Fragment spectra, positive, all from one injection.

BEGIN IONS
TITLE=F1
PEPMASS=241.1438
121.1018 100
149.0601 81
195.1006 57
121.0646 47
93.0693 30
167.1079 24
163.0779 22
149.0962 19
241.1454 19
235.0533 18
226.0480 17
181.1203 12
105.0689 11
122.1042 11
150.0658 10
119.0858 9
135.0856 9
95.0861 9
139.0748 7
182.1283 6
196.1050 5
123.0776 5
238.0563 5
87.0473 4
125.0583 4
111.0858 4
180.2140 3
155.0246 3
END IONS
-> C13H21O4+; most likely C13H20O4 as [M+H]+. No structure assigned. Elutes at 347 s.

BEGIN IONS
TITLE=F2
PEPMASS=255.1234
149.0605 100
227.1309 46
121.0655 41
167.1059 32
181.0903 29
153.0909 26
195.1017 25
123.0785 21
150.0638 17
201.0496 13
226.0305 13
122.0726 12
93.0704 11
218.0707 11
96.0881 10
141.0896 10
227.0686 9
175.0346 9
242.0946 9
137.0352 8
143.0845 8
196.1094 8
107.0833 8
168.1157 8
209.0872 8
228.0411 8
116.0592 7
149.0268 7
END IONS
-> Best ion formula, uncertain: C13H19O5+. Confidence 0.66. Elutes at 348 s.
Assigned peaks: 195.1017: C11H15O3+ (loss of C2H4O2) | 167.1059: C10H15O2+ (loss of C3H4O3) | 153.0909: C9H13O2+ | 149.0605: C9H9O2+ | 122.0726: C8H10O+• | 121.0655: C8H9O+ | 93.0704: C7H9+
Structure candidates for C13H18O5 [M+H]+, most likely first: CCOC(=O)C12CCC=C1OC(C(=O)OC)C2C: 0.06 | (2-hydroxy-3-methoxypropyl) 3-hydroxy-4,5-dimethylbenzoate, COCC(O)COC(=O)c1cc(C)c(C)c(O)c1: 0.03 | CCc1oc(CCC(=O)OC)c(C(=O)OC)c1C: 0.03 | something else: 0.88

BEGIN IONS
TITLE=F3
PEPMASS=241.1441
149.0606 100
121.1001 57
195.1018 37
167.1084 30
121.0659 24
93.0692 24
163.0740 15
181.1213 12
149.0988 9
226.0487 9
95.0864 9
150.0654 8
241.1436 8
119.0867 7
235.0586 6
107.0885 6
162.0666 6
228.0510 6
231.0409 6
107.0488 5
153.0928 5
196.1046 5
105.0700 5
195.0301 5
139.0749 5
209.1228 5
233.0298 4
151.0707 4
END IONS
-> Best ion formula, uncertain: C13H21O4+. This scan alone may not settle the call. Elutes at 348 s.

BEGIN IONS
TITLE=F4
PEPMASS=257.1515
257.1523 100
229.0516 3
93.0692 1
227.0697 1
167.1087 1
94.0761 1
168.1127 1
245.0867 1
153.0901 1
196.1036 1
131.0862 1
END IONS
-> Composition C15H22NaO2+; not identified further. Another ion of the same compound would help confirm this. Elutes at 351 s.

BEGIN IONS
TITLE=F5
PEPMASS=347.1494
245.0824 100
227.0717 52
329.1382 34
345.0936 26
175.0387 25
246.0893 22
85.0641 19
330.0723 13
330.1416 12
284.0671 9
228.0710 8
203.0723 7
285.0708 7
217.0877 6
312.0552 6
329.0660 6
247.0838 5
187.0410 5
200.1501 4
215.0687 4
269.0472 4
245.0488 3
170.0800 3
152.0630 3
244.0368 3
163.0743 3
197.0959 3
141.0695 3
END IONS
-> Composition C19H23O6+; not identified further. This scan alone may not settle the call. Elutes at 353 s.

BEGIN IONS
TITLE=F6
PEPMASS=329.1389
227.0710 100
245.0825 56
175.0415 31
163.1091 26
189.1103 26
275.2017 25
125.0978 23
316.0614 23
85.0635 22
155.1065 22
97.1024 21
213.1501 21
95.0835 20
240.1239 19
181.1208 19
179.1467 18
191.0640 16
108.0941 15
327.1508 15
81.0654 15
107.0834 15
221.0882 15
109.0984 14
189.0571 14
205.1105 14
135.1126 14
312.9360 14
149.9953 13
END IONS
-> Best ion formula, uncertain: C19H21O5+. Much of the strong signal is not assigned to this ion. Elutes at 354 s.

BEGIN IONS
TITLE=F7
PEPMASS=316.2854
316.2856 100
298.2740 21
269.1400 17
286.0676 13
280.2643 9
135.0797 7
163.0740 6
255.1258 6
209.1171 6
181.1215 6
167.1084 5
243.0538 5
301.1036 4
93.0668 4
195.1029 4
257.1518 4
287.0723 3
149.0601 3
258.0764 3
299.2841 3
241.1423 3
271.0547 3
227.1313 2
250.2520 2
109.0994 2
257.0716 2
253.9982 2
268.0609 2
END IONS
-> Best ion formula, uncertain: C18H38NO3+. Elutes at 355 s.

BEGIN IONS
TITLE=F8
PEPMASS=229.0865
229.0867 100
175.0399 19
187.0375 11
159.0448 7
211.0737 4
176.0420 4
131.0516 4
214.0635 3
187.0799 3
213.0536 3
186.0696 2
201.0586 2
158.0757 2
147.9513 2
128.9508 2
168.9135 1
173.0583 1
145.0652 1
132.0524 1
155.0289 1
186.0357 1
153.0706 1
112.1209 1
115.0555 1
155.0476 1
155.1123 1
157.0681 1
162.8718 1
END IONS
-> Composition C14H13O3+; not identified further. Elutes at 356 s.

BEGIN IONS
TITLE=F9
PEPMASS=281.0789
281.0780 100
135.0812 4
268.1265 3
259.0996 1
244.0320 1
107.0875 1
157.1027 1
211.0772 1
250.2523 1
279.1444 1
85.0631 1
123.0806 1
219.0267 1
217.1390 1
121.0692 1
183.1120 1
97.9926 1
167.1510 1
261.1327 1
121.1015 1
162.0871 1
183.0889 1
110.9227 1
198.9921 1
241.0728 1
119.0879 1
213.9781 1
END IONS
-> Best ion formula, uncertain: C15H14NaO4+. This scan alone may not settle the call. Elutes at 364 s.

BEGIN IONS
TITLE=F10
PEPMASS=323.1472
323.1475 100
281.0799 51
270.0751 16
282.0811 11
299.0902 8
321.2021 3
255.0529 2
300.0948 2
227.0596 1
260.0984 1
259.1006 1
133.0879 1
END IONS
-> Best ion formula, uncertain: C15H24NaO6+. May be an in-source fragment. Elutes at 365 s.

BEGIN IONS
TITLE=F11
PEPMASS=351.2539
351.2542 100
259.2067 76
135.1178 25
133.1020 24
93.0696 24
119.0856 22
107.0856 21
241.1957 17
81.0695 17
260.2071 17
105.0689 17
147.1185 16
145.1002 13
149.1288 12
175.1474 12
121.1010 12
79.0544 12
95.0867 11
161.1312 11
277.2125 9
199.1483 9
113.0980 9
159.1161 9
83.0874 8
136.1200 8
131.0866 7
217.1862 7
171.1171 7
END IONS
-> C21H35O4+; most likely C21H34O4 as [M+H]+. No structure assigned. Confidence 0.91. Elutes at 366 s.
Assigned peaks: 351.2542: C21H35O4+ precursor | 259.2067: C18H27O+ (loss of C3H8O3) | 241.1957: C18H25+ | 175.1474: C13H19+ | 171.1171: C13H15+ | 159.1161: C12H15+ | 135.1178: C10H15+ | 133.1020: C10H13+ | 131.0866: C10H11+ | 121.1010: C9H13+ | 119.0856: C9H11+ | 107.0856: C8H11+ | 93.0696: C7H9+ | 81.0695: C6H9+ | 79.0544: C6H7+

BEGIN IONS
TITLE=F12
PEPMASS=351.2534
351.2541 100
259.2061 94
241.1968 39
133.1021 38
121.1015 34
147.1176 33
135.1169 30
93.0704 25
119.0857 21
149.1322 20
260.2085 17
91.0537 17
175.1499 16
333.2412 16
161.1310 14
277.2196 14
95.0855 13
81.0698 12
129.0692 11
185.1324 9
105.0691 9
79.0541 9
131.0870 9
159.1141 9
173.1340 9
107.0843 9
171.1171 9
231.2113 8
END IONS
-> C21H35O4+; most likely C21H34O4 as [M+H]+. No structure assigned. Confidence 0.91. Elutes at 366 s.
Assigned peaks: 351.2541: C21H35O4+ precursor | 259.2061: C18H27O+ (loss of C3H8O3) | 231.2113: C17H27+ | 185.1324: C14H17+ | 171.1171: C13H15+ | 149.1322: C11H17+ | 147.1176: C11H15+ | 135.1169: C10H15+ | 133.1021: C10H13+ | 129.0692: C10H9+ | 121.1015: C9H13+ | 119.0857: C9H11+ | 105.0691: C8H9+ | 95.0855: C7H11+ | 93.0704: C7H9+ | 91.0537: C7H7+ | 81.0698: C6H9+ | 79.0541: C6H7+

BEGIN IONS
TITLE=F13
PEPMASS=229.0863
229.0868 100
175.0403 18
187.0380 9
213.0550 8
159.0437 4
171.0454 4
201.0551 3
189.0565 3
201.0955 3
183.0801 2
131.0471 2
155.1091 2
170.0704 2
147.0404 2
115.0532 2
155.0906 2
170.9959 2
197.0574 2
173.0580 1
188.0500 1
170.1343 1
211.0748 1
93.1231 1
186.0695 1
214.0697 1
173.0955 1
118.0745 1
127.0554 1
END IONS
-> Composition C14H13O3+; not identified further. This scan alone may not settle the call. Elutes at 367 s.

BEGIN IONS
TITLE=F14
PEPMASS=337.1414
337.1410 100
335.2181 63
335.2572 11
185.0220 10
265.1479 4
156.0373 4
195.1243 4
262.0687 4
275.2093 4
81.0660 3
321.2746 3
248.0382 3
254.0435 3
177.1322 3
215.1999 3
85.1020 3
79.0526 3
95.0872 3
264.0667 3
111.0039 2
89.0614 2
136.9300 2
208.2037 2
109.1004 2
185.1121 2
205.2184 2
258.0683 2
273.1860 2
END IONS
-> Best ion formula, uncertain: C19H22NaO4+. This scan alone may not settle the call. Elutes at 368 s.

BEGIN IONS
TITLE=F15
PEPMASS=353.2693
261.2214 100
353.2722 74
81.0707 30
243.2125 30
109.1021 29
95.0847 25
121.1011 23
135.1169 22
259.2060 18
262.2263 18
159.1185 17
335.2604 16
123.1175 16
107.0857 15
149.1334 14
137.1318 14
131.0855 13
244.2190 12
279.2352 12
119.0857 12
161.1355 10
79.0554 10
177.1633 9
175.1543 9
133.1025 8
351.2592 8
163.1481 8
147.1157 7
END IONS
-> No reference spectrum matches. Formula: undetermined. Fragments with one fitting formula: 163.1481 C12H19+, 135.1169 C10H15+, 131.0855 C10H11+, 123.1175 C9H15+, 121.1011 C9H13+, 119.0857 C9H11+, 107.0857 C8H11+. Elutes at 369 s.

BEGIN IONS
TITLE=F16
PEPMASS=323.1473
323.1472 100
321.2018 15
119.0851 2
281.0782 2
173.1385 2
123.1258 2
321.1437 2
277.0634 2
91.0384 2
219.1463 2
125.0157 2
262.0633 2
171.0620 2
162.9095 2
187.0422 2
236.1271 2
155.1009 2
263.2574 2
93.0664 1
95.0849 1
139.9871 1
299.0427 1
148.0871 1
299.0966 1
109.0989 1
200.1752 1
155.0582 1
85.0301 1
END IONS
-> Best ion formula, uncertain: C15H24NaO6+. The call may need more than this one scan. Elutes at 378 s.

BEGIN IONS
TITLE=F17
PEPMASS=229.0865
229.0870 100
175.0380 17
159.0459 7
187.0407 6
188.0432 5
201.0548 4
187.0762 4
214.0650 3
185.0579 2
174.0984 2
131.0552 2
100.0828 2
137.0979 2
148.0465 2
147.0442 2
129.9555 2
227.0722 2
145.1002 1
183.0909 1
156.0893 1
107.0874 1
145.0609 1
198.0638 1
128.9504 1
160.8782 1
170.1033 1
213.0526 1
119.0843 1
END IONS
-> Composition C14H13O3+; not identified further. Elutes at 379 s.

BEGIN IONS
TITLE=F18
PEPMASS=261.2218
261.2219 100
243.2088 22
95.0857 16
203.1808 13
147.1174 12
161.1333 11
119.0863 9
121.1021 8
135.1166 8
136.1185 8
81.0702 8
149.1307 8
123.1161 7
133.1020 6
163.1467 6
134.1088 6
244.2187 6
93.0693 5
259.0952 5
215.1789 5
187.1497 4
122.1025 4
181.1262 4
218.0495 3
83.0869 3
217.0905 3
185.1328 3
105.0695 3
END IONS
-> Composition C18H29O+; not identified further. Elutes at 381 s.

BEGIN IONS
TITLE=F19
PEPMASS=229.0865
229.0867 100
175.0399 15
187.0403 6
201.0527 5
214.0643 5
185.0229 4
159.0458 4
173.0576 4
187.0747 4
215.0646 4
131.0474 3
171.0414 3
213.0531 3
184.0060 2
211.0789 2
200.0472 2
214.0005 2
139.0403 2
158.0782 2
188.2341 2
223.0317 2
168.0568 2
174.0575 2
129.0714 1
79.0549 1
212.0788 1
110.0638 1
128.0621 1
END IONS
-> Composition C14H13O3+; not identified further. Elutes at 383 s.

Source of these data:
Species: Citrus sinensis
Instrument: maXis 4G
Preparation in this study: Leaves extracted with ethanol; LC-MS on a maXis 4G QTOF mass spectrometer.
Method: maXis 4G LC-MS
Material: leaf
Extract: ethanol
Data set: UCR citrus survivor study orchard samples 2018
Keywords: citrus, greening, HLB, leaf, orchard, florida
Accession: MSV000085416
